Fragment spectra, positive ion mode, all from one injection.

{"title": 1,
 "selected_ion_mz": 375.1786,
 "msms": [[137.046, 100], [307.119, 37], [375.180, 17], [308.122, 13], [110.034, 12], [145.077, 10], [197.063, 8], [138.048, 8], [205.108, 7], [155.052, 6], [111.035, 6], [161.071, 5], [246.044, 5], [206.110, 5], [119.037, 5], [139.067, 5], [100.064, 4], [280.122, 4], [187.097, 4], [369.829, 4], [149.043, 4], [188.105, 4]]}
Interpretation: Tentative composition C20H24N4NaO2+. This ion alone may not settle the call. tR 4.7 min.

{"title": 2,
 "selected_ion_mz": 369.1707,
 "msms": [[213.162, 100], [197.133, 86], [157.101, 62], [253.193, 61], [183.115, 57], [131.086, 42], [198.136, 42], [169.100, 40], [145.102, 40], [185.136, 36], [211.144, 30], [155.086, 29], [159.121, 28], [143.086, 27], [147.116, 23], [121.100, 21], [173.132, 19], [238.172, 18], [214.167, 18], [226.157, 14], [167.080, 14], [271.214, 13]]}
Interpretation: Fragments: 213.162 C16H21+, 183.115 C14H15+, 157.101 C12H13+, 131.086 C10H11+. Likely dehydroepiandrosterone sulfate, CC12CCC3C(CC=C4CC(OS(=O)(=O)O)CCC43C)C1CCC2=O or a close isomer (C19H28O5S, [M+H]+). Likely class: Steroids and steroid derivatives. tR 4.4 min.
Structure candidates for C19H28O5S [M+H]+, most likely first: dehydroepiandrosterone sulfate, CC12CCC3C(CC=C4CC(OS(=O)(=O)O)CCC43C)C1CCC2=O, p=42%; CC1CC2C(CC=C3CC(OS(=O)(=O)O)CCC32C)C2CCC(=O)C12, p=16%; CC12CCC3C(CC=C4CC(OSOOO)CCC43C)C1CCC2=O, p=3%; something else, p=39%

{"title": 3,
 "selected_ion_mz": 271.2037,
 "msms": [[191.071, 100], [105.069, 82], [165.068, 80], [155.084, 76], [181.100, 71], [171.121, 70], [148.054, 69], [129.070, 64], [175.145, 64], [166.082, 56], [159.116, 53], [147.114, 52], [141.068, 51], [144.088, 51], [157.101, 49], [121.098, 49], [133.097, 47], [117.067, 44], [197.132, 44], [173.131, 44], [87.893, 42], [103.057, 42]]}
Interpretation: The ion is C19H27O+. A better scan would help confirm this. Some main peaks are unassigned, so the spectrum may be mixed. tR 4.3 min.

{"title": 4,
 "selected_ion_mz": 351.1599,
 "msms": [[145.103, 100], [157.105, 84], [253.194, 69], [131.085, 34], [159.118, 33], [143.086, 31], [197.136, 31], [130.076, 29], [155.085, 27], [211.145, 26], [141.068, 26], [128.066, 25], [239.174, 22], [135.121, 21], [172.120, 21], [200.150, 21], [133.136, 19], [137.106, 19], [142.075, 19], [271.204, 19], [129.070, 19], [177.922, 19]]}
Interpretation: Tentative composition C19H27O4S+. This ion alone may not settle the call. tR 4.3 min.

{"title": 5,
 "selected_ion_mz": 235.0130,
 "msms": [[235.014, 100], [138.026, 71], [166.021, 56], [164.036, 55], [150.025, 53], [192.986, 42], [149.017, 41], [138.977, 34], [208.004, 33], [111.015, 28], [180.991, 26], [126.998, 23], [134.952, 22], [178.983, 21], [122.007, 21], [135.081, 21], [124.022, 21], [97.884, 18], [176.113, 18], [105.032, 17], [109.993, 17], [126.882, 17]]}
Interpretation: Main product ions: 208.004 C7H5F3NOS+, 180.991 C6H4F3OS+, 124.022 C6H6NS+, 111.015 C2H2F3N2+. Tentatively Riluzole, Nc1nc2ccc(OC(F)(F)F)cc2s1 (C8H5F3N2OS, [M+H]+). Likely class: Benzothiazoles. tR 4.6 min.
Structure candidates for C8H5F3N2OS [M+H]+, most likely first: Riluzole, Nc1nc2ccc(OC(F)(F)F)cc2s1, p=58%; 5-(trifluoromethoxy)-1,3-benzothiazol-2-amine, Nc1nc2cc(OC(F)(F)F)ccc2s1, p=3%; something else, p=39%

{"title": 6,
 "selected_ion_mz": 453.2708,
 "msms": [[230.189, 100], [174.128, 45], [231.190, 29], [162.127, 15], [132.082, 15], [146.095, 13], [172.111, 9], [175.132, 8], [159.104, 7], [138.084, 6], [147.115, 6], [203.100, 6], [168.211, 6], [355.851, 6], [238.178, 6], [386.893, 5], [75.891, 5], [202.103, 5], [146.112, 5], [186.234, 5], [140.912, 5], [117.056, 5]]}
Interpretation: Tentatively Repaglinide, CCOc1cc(CC(=O)NC(CC(C)C)c2ccccc2N2CCCCC2)ccc1C(=O)O (C27H36N2O4, [M+H]+). Likely class: Piperidines. tR 4.5 min.
Structure candidates for C27H36N2O4 [M+H]+, most likely first: Repaglinide, CCOc1cc(CC(=O)NC(CC(C)C)c2ccccc2N2CCCCC2)ccc1C(=O)O, p=58%; CCOC(=O)c1ccc(CC(=O)NC(CC(C)C)c2ccccc2N2CCCCC2)cc1O, p=8%; COCc1cc(CC(=O)NC(CC(C)C)c2ccccc2N2CCCCC2)ccc1C(=O)O, p=8%; something else, p=26%

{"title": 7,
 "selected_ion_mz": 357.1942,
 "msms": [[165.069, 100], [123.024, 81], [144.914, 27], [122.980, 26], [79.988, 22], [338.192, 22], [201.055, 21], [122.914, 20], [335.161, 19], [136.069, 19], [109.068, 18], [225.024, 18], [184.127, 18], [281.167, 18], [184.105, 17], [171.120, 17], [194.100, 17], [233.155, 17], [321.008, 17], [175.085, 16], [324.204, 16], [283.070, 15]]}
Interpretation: Main product ions: 233.155 C15H21O2+, 175.085 C10H11N2O+. Tentatively Fluanisone, COc1ccccc1N1CCN(CCCC(=O)c2ccc(F)cc2)CC1 (C21H25FN2O2, [M+H]+). Likely class: Organooxygen compounds. tR 4.0 min.
Structure candidates for C21H25FN2O2 [M+H]+, most likely first: Fluanisone, COc1ccccc1N1CCN(CCCC(=O)c2ccc(F)cc2)CC1, p=58%; Nc1ccc(C2(O)CCN(CCCC(=O)c3ccc(F)cc3)CC2)cc1, p=4%; something else, p=38%

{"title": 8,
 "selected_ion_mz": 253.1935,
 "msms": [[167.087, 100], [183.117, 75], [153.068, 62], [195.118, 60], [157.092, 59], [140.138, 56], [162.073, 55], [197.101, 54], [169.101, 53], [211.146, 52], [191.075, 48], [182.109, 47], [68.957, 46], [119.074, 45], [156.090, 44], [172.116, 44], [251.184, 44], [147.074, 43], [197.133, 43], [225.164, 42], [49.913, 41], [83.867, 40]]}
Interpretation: Tentative composition C19H25+. This ion alone may not settle the call. Some main peaks are unassigned, so the spectrum may be mixed. tR 4.3 min.

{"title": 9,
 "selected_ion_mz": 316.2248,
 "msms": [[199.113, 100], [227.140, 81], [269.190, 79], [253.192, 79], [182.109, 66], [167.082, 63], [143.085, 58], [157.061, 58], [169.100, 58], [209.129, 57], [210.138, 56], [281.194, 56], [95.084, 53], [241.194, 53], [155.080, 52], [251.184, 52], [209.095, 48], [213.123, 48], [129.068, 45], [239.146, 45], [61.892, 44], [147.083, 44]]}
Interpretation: Tentative composition C15H30N3O4+. The call may need more than this one scan. Some main peaks are unassigned, so the spectrum may be mixed. tR 4.3 min.

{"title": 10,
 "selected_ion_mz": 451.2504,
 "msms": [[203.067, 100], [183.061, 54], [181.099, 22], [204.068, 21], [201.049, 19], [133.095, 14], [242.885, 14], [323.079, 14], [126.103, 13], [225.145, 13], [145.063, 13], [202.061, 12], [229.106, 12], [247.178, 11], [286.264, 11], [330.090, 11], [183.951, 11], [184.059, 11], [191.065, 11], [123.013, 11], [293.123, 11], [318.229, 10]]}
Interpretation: Peaks explained: 203.067 C13H9F2+, 181.099 C14H13+. Tentatively Vanoxerine, Fc1ccc(C(OCCN2CCN(CCCc3ccccc3)CC2)c2ccc(F)cc2)cc1 (C28H32F2N2O, [M+H]+). tR 4.7 min.
Structure candidates for C28H32F2N2O [M+H]+, most likely first: Vanoxerine, Fc1ccc(C(OCCN2CCN(CCCc3ccccc3)CC2)c2ccc(F)cc2)cc1, p=58%; something else, p=42%

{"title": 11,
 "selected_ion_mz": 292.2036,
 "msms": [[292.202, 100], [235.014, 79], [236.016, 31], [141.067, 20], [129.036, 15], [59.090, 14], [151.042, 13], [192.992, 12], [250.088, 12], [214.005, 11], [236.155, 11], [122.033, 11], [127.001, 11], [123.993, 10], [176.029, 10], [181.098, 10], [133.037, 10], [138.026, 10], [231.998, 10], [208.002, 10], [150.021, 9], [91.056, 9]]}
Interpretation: Tentative composition C21H26N+. A better scan would help confirm this. Some main peaks are unassigned, so the spectrum may be mixed. tR 4.2 min.

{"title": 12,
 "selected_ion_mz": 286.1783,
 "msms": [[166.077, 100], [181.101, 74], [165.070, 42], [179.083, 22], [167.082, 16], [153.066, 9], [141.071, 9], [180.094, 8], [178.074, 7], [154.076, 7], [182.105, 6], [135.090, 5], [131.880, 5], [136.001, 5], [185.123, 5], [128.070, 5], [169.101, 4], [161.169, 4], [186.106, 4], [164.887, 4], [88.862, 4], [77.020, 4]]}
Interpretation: Peaks explained: 181.101 C14H13+, 169.101 C13H13+, 141.071 C11H9+, 128.070 C6H10NO2+. Tentative composition C18H24NO2+. Likely class: Benzene and substituted derivatives. tR 4.2 min.

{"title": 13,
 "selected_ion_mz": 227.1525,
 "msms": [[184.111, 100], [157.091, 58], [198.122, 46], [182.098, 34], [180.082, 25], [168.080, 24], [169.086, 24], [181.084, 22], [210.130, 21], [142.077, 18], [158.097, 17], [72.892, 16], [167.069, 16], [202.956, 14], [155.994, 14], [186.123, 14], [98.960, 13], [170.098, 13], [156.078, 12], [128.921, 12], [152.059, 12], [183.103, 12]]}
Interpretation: Peaks explained: 184.111 C13H14N+, 170.098 C12H12N+, 168.080 C12H10N+. Tentatively Pirlindole, Cc1ccc2c(c1)c1c3n2CCNC3CCC1 (C15H18N2, [M+H]+). Some main peaks are unassigned, so the spectrum may be mixed. tR 3.8 min.

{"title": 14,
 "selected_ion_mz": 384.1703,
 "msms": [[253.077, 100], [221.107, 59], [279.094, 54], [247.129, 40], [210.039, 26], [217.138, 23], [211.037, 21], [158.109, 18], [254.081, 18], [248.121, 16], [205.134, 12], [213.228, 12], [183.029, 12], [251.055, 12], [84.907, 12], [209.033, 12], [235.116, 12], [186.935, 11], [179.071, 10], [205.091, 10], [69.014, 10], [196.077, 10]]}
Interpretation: Fragment formulas: 279.094 C17H15N2S+, 253.077 C15H13N2S+, 248.121 C13H18N3S+, 221.107 C15H13N2+, 210.039 C13H8NS+, 205.134 C12H17N2O+. Likely Quetiapine, OCCOCCN1CCN(C2=Nc3ccccc3Sc3ccccc32)CC1 (C21H25N3O2S, [M+H]+). Likely class: Benzothiazepines. tR 3.7 min.
Structure candidates for C21H25N3O2S [M+H]+, most likely first: Quetiapine, OCCOCCN1CCN(C2=Nc3ccccc3Sc3ccccc32)CC1, p=78%; COCC(CO)N1CCN(C2=Nc3ccccc3Sc3ccccc32)CC1, p=7%; COC(CO)CN1CCN(C2=Nc3ccccc3Sc3ccccc32)CC1, p=3%; something else, p=12%

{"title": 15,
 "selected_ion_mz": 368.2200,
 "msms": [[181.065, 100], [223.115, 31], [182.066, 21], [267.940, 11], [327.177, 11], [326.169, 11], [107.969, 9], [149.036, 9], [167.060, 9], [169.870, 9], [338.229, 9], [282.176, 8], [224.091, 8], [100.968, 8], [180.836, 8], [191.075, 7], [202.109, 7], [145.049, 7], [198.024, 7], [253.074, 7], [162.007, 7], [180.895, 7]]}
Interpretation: Tentative composition C23H30NO3+. Likely class: Benzopyrans. tR 4.2 min.

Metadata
MS platform: maXis
Preparation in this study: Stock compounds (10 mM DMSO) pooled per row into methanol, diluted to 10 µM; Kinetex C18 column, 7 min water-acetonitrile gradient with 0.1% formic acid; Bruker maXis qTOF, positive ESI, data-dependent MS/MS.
Run details: extract: methanol; dose: 10 µM; run type: standard
Data set: NIH Pharmacologically Active Library
Accession: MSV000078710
